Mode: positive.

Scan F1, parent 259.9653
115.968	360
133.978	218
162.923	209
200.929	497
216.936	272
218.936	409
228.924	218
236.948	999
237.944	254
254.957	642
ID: Reads as inorganic or metal-containing ion. Confidence 0.65. RT 4.2 min.

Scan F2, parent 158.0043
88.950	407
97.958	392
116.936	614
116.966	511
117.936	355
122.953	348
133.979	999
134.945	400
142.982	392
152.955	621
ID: Reads as inorganic or metal-containing ion. Confidence 0.65. RT 4.2 min.

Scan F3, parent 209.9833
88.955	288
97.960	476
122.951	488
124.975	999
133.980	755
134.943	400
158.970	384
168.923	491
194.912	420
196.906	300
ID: Reads as inorganic or metal-containing ion. Confidence 0.65. RT 4.2 min.

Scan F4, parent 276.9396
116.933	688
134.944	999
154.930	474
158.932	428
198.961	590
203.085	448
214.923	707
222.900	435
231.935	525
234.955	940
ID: Reads as inorganic or metal-containing ion. Confidence 0.65. RT 4.3 min.

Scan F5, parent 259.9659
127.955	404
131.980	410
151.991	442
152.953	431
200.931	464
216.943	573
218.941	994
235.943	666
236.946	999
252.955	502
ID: Reads as inorganic or metal-containing ion. Confidence 0.65. RT 4.3 min.

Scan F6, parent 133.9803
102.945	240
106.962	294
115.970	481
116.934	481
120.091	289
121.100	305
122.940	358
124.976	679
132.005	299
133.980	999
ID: Reads as inorganic or metal-containing ion. Confidence 0.65. RT 4.4 min.

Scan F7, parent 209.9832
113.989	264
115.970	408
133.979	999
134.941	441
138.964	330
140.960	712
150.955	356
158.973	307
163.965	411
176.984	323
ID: Reads as inorganic or metal-containing ion. Confidence 0.65. RT 4.4 min.

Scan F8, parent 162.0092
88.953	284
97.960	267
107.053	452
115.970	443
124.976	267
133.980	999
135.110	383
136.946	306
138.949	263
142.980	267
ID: Reads as inorganic or metal-containing ion. Confidence 0.65. RT 4.4 min.

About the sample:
Species: Homo sapiens
MS platform: maXis
Preparation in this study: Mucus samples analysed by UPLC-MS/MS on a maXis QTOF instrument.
Material: lung mucus (sputum)
Title: CF sinusitis samples
Repository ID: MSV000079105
